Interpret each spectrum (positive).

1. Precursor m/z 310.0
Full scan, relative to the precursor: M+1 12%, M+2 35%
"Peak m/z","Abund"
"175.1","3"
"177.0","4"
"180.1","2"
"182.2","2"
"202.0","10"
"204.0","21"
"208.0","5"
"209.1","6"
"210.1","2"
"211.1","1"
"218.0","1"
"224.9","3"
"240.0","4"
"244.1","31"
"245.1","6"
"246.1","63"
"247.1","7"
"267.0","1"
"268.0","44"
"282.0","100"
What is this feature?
Likely inorganic or metal-containing ion. A better scan would help confirm this. Confidence 0.78. It comes off at 4.4 min. Collision energy 35.

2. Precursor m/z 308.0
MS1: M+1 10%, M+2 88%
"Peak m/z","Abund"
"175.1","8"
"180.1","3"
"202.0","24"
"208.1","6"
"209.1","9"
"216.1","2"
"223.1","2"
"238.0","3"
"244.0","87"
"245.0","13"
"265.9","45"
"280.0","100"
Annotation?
Likely inorganic or metal-containing ion. A better scan would help confirm this. Confidence 0.78. It comes off at 4.5 min. Collision energy 35.

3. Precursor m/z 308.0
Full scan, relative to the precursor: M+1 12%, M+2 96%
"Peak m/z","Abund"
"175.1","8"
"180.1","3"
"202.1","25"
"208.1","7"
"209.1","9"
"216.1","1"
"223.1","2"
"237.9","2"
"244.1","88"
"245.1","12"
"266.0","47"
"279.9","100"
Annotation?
Likely inorganic or metal-containing ion. A better scan would help confirm this. Confidence 0.78. It comes off at 4.5 min. Collision energy 35.

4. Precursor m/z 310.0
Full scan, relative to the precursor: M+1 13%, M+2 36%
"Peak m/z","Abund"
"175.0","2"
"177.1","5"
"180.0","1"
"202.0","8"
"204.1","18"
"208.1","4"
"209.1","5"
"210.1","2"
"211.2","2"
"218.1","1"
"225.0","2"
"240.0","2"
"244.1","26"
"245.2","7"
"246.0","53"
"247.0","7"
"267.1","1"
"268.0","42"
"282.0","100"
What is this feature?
Likely inorganic or metal-containing ion. A better scan would help confirm this. Confidence 0.78. It comes off at 4.5 min. Collision energy 35.

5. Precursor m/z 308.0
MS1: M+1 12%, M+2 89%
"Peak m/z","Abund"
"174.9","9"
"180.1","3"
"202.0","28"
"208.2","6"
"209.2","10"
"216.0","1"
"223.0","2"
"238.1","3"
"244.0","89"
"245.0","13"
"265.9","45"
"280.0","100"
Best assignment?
Likely inorganic or metal-containing ion. A better scan would help confirm this. Confidence 0.78. It comes off at 4.5 min. Collision energy 35.

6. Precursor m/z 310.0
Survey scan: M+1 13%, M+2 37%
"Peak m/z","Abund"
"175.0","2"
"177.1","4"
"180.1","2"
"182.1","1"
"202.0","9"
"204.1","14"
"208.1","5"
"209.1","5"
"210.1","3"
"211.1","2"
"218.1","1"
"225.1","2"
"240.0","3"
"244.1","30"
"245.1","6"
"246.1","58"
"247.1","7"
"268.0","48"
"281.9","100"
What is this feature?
Likely inorganic or metal-containing ion. A better scan would help confirm this. Confidence 0.78. It comes off at 4.5 min. Collision energy 35.

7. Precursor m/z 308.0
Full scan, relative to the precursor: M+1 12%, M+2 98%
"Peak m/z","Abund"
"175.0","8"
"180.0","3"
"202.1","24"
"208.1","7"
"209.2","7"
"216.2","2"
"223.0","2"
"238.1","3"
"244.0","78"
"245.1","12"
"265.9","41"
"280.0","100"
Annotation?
Likely inorganic or metal-containing ion. A better scan would help confirm this. Confidence 0.78. It comes off at 4.5 min. Collision energy 35.

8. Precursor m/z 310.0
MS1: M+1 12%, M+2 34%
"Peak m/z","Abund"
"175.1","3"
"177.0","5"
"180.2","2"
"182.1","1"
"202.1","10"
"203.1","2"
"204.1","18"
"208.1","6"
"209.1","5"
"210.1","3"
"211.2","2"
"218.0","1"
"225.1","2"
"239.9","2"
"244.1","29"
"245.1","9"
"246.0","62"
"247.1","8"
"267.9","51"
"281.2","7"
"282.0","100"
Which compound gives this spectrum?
Likely inorganic or metal-containing ion. A better scan would help confirm this. Confidence 0.78. It comes off at 4.5 min. Collision energy 35.

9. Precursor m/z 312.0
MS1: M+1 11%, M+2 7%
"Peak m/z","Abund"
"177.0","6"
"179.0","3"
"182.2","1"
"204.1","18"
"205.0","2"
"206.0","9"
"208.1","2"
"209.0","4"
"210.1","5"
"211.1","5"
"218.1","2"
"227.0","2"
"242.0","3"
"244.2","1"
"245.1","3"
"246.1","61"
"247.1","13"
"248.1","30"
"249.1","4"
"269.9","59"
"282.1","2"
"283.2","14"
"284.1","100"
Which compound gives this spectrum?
Likely inorganic or metal-containing ion. A better scan would help confirm this. Confidence 0.78. It comes off at 4.5 min. Collision energy 35.

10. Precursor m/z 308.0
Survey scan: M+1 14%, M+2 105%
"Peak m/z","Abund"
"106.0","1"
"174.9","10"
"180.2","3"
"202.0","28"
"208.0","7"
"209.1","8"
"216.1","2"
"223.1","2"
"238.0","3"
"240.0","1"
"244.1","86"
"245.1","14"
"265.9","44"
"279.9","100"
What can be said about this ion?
Likely inorganic or metal-containing ion. A better scan would help confirm this. Confidence 0.78. It comes off at 4.6 min. Collision energy 35.

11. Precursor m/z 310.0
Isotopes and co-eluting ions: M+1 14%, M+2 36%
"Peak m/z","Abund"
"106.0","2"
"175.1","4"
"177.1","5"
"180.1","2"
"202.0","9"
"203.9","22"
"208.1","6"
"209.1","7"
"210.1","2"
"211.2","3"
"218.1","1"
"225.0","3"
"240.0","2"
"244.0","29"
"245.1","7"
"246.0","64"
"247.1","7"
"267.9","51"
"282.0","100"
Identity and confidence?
Likely inorganic or metal-containing ion. A better scan would help confirm this. Confidence 0.78. It comes off at 4.6 min. Collision energy 35.

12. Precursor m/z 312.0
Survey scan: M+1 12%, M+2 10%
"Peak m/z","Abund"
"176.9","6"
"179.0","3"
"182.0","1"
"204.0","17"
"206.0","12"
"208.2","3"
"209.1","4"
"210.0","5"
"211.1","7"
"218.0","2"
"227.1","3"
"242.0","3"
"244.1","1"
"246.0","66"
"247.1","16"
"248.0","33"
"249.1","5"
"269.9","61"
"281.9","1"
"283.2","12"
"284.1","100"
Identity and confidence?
Likely inorganic or metal-containing ion. A better scan would help confirm this. Confidence 0.78. It comes off at 4.6 min. Collision energy 35.

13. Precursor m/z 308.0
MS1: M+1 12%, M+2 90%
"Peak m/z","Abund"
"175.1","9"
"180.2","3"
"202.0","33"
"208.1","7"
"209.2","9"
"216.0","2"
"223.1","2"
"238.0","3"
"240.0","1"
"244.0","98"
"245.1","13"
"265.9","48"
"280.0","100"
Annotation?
Likely inorganic or metal-containing ion. Confidence 0.80. It comes off at 4.6 min. Collision energy 35.

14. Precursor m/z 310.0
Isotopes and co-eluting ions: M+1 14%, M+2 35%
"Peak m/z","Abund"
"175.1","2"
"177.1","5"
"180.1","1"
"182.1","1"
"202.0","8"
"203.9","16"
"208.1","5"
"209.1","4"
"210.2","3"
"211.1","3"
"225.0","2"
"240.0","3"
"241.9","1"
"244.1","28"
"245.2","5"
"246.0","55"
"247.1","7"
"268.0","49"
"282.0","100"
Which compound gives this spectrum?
Likely inorganic or metal-containing ion. A better scan would help confirm this. Confidence 0.78. It comes off at 4.6 min. Collision energy 35.

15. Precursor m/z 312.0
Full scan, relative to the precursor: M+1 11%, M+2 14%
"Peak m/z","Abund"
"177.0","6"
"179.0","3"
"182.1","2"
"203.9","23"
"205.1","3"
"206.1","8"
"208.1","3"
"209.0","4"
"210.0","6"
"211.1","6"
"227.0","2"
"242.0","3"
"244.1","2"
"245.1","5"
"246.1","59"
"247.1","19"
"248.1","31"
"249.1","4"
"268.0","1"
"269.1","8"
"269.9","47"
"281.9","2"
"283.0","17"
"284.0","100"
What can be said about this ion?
Likely inorganic or metal-containing ion. A better scan would help confirm this. Confidence 0.78. It comes off at 4.6 min. Collision energy 35.

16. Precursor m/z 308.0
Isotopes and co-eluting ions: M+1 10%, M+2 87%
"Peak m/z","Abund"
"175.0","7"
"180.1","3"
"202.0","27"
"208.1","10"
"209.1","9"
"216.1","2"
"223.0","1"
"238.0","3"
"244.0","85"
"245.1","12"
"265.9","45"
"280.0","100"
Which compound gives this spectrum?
Likely inorganic or metal-containing ion. A better scan would help confirm this. Confidence 0.78. It comes off at 4.6 min. Collision energy 35.

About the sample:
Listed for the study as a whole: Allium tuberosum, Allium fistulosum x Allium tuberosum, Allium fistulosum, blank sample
Instrument: LTQ-FT (Thermo Fisher Scientific)
Run details: cultivar: Kinumidori; tissue: leaf; organism: Allium tuberosum
Data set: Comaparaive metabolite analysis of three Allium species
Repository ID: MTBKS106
